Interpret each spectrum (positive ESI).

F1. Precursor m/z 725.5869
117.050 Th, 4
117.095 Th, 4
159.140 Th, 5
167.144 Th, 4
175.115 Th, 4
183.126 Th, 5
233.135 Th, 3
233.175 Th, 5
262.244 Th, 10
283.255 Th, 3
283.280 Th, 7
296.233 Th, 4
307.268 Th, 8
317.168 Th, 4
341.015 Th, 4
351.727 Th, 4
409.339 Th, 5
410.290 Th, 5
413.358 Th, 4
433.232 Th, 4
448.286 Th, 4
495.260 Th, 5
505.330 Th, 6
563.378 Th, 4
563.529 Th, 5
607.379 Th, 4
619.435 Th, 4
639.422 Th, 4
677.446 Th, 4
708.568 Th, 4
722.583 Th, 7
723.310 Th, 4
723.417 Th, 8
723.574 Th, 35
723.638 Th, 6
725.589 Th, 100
Mass differences fit NH3 to 708.568. Small ions: 159.140 C9H19O2+. Retention time: 553 s.

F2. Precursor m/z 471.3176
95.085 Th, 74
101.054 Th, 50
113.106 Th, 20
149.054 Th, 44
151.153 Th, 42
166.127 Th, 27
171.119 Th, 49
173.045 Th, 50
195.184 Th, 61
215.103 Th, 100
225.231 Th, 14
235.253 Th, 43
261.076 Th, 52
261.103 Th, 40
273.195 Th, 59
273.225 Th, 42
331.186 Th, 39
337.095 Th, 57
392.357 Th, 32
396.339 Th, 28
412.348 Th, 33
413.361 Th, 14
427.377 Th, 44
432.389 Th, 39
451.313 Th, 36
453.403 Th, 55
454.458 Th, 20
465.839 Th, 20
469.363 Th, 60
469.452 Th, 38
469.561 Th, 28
Mass differences fit HF to 451.313. Small ions: 113.106 C6H13N2+. Retention time: 523 s.

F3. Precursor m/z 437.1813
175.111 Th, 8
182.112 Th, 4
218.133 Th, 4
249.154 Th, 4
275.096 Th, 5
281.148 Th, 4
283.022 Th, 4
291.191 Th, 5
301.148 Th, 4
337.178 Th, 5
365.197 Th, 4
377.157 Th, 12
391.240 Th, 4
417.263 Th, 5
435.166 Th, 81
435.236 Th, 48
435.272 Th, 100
Ion formula probably C20H30NaO9+. Retention time: 253 s.

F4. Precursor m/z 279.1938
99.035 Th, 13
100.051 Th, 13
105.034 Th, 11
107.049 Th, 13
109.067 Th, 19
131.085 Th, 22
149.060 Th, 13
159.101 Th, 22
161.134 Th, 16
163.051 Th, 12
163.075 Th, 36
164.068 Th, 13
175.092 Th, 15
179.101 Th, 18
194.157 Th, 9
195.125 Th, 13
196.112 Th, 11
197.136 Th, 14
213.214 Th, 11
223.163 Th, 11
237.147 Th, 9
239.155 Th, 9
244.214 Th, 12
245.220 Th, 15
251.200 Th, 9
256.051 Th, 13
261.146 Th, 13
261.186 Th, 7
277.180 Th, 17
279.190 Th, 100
Tentative formulas, best first: C17H27O3+, score 0.81. If C17H27O3+: fragment formulas: 261.186 C17H25O2+, 251.200 C16H27O2+, 237.147 C14H21O3+, 163.075 C10H11O2+, 161.134 C12H17+, 159.101 C8H15O3+, 149.060 C9H9O2+, 131.085 C10H11+, 107.049 C7H7O+, 105.034 C7H5O+. Mass differences fit CO to 251.200, C3H6 to 237.147. Retention time: 305 s.

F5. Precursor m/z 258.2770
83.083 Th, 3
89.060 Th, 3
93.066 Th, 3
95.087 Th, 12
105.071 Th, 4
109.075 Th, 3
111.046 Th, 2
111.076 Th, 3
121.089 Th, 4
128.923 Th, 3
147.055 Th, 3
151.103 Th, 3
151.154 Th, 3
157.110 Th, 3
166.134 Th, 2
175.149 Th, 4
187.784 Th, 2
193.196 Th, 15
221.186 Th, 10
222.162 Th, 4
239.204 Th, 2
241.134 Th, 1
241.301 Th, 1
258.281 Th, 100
No confident match or formula. Retention time: 335 s.

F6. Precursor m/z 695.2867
117.089 Th, 7
145.101 Th, 6 "C11H13+"
158.072 Th, 8
159.077 Th, 9 "C9H12NaO+"
167.083 Th, 7
169.103 Th, 11 "C13H13+"
175.091 Th, 7
196.098 Th, 7
197.102 Th, 8 "C7H17O6+"
217.118 Th, 6 "C12H18NaO2+"
221.106 Th, 6
237.154 Th, 7
253.150 Th, 9
254.153 Th, 13
323.187 Th, 8 "C18H27O5+"
335.159 Th, 12 "C20H24NaO3+"
337.096 Th, 14
348.159 Th, 6
351.222 Th, 16
366.118 Th, 6
377.184 Th, 8
379.219 Th, 7
381.118 Th, 10
391.179 Th, 7
395.177 Th, 10
411.212 Th, 6 "C23H32NaO5+"
421.177 Th, 6
477.120 Th, 7
575.246 Th, 7
576.258 Th, 9
635.207 Th, 19
635.274 Th, 32
636.271 Th, 21
693.254 Th, 8
693.374 Th, 9
695.292 Th, 100 "precursor"
Ion formula probably C32H48NaO15+. Confidence 0.70. Retention time: 295 s.

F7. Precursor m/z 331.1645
89.059 Th, 11
91.059 Th, 13
97.067 Th, 13
101.047 Th, 14
123.084 Th, 14
125.039 Th, 9
125.058 Th, 11
137.030 Th, 16
149.061 Th, 100 "C9H9O2+"
150.061 Th, 10
153.092 Th, 10 "C9H13O2+"
167.068 Th, 10
169.090 Th, 10
171.096 Th, 16
175.074 Th, 11 "C11H11O2+"
183.060 Th, 13
185.082 Th, 15 "C9H13O4+"
191.080 Th, 14 "C10H11N2O2+"
206.123 Th, 10
213.127 Th, 12 "C15H17O+"
243.091 Th, 20 "C17H11N2+"
266.026 Th, 11
267.183 Th, 12
268.052 Th, 13
277.134 Th, 12 "C18H17N2O+"
293.232 Th, 9
294.208 Th, 10
295.083 Th, 11
295.158 Th, 15
295.192 Th, 12
296.224 Th, 11
299.044 Th, 13
302.050 Th, 15
313.158 Th, 46 "C18H21N2O3+"
314.161 Th, 10
315.145 Th, 15
Ion formula probably C18H23N2O4+. Confidence 0.58. Retention time: 217 s.

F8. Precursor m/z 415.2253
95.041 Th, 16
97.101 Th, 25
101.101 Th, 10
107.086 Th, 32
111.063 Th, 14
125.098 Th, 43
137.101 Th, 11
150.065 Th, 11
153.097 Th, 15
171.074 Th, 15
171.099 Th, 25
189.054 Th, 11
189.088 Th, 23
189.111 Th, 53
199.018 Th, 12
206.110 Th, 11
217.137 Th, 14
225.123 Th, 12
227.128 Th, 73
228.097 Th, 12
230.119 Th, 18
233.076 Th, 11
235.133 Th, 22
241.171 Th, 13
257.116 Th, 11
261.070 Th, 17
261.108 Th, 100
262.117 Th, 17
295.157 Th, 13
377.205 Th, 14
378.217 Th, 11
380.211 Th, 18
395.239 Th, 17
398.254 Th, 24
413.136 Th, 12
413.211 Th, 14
Small ions: 125.098 C8H13O+, 107.086 C8H11+, 97.101 C7H13+. Retention time: 259 s.

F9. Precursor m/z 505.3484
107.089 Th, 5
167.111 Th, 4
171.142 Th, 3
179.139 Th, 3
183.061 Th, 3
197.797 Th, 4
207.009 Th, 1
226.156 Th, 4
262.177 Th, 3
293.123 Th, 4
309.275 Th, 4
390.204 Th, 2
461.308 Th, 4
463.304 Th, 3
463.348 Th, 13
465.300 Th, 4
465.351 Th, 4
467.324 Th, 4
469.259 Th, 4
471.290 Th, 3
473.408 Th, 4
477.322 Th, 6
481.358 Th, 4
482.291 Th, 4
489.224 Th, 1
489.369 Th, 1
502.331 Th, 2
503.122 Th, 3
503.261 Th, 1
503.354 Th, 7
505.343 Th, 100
Mass differences fit C2H4 to 477.322, C3H6 to 463.304. Retention time: 486 s.

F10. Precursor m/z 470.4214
87.043 Th, 10 "C4H7O2+"
106.085 Th, 5 "C4H12NO2+"
119.082 Th, 7
171.103 Th, 8 "C9H15O3+"
213.114 Th, 10
214.181 Th, 9 "C12H24NO2+"
220.153 Th, 5 "C10H22NO4+"
221.079 Th, 7
227.195 Th, 11
231.127 Th, 4
242.187 Th, 8
253.185 Th, 7
260.219 Th, 5 "C14H30NO3+"
270.180 Th, 14
270.244 Th, 100 "C16H32NO2+"
270.915 Th, 8
271.224 Th, 4 "C16H31O3+"
271.251 Th, 20
272.251 Th, 4
288.237 Th, 17
288.258 Th, 10
292.220 Th, 8
298.278 Th, 14
299.287 Th, 6
326.328 Th, 10
327.307 Th, 9
337.088 Th, 12
351.388 Th, 7
355.302 Th, 7
395.351 Th, 12 "C25H47O3+"
418.455 Th, 7
426.253 Th, 8
435.439 Th, 5
451.472 Th, 6
468.285 Th, 6
468.491 Th, 5
Ion formula probably C28H56NO4+. Confidence 0.54. Retention time: 516 s.

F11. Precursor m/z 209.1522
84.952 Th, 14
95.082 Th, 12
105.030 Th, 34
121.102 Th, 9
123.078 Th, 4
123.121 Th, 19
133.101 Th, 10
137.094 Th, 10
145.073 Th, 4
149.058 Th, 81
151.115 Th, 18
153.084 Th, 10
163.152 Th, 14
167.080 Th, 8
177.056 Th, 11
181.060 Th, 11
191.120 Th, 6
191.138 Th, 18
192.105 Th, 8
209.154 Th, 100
Ion formula probably C13H21O2+. Some main peaks are unassigned, so the spectrum may be mixed. Retention time: 252 s.

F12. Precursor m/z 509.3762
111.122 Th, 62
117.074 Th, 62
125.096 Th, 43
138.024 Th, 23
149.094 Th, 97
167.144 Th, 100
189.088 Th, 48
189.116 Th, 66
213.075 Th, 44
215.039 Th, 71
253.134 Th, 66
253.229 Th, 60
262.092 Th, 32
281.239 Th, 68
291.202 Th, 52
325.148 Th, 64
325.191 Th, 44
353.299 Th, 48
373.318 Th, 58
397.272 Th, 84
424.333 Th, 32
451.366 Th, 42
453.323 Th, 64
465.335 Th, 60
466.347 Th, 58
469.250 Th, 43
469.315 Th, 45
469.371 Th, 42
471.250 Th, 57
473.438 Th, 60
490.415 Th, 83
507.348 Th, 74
Ion formula probably C30H53O6+. This scan alone may not settle the call. Some main peaks are unassigned, so the spectrum may be mixed. Retention time: 472 s.

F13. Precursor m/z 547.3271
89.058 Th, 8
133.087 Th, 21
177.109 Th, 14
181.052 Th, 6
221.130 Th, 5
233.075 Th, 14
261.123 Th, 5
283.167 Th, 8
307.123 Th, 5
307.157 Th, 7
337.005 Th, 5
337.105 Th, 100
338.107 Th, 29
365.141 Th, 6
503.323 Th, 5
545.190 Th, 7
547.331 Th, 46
The ion is C24H51O13+. This scan alone may not settle the call. Some main peaks are unassigned, so the spectrum may be mixed. Retention time: 172 s.

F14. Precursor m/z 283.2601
85.102 Th, 10 "C6H13+"
135.118 Th, 6 "C10H15+"
137.132 Th, 12 "C10H17+"
139.144 Th, 8
142.125 Th, 10
143.104 Th, 9
153.161 Th, 12
163.150 Th, 8
168.135 Th, 10
181.165 Th, 9
187.171 Th, 9 "C11H23O2+"
191.179 Th, 10
196.153 Th, 7
199.169 Th, 16 "C12H23O2+"
199.212 Th, 13
205.122 Th, 11
211.146 Th, 7
223.998 Th, 7
225.175 Th, 8
225.236 Th, 9
243.234 Th, 100 "C15H31O2+"
244.215 Th, 6
244.232 Th, 11
245.223 Th, 10
246.188 Th, 7
247.242 Th, 16 "C18H31+"
248.252 Th, 10
256.207 Th, 7
259.950 Th, 10
261.242 Th, 22
262.284 Th, 7
264.224 Th, 10
265.149 Th, 13
265.252 Th, 18 "C18H33O+"
266.219 Th, 8
277.880 Th, 4
Tentatively the lipid FA 18:1 (C18H34O2, [M+H]+). This scan alone may not settle the call. Confidence 0.52. Retention time: 437 s.

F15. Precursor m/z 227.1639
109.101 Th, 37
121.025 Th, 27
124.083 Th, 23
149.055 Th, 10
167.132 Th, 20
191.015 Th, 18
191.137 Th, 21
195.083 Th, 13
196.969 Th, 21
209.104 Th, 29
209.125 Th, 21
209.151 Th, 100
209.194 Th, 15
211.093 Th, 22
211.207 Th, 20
Ion formula probably C13H23O3+. This spectrum alone may not be enough to confirm it. Retention time: 321 s.

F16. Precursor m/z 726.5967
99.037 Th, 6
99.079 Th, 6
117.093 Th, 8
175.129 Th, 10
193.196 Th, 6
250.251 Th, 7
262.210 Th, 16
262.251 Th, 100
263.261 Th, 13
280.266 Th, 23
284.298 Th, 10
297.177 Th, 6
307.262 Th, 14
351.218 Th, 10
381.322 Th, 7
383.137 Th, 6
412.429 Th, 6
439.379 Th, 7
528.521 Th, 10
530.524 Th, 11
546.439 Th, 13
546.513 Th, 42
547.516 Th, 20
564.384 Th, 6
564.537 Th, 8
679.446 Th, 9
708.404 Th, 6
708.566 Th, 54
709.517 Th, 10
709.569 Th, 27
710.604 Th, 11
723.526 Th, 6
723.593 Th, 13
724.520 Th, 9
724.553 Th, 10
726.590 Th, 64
Tentative formulas, best first: C41H80N3O7+, score 0.43. Small ions: 117.093 C6H13O2+. Retention time: 549 s.

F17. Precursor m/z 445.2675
99.043 Th, 15
107.077 Th, 17
149.022 Th, 33
149.059 Th, 100
185.110 Th, 21
190.082 Th, 11
193.085 Th, 37
203.127 Th, 15 "C10H19O4+"
206.048 Th, 43
208.043 Th, 10
209.183 Th, 11
227.125 Th, 39 "C10H20NaO4+"
233.077 Th, 100
234.077 Th, 16
237.033 Th, 10
237.077 Th, 29
240.232 Th, 45 "C15H30NO+"
241.098 Th, 12
241.143 Th, 46
242.121 Th, 15
242.148 Th, 14
245.136 Th, 45
259.134 Th, 20
259.157 Th, 18 "C13H23O5+"
259.209 Th, 10 "C15H31OS+"
301.229 Th, 11
341.096 Th, 34
398.174 Th, 12
407.263 Th, 14
411.228 Th, 17
429.208 Th, 26
429.246 Th, 92
430.253 Th, 21
430.295 Th, 12
443.212 Th, 11
445.272 Th, 62 "precursor"
[M+Na]+ of C20H42N2O5S; probably CCCCCCCCCCCC(=O)NCCC[N+](C)(C)CC(O)CS(=O)(=O)[O-] or a near isomer. Class: Fatty Acyls. This ion alone may not settle the call. Confidence 0.73. Retention time: 274 s.

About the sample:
Sample origin: Homo sapiens
MS platform: maXis
This injection: treatment: decomposition of donor body outdoors; material: skin swab; method: reverse phase C18, positive ESI, maXis II; extract: 80% methanol; clinical group: deceased
Project: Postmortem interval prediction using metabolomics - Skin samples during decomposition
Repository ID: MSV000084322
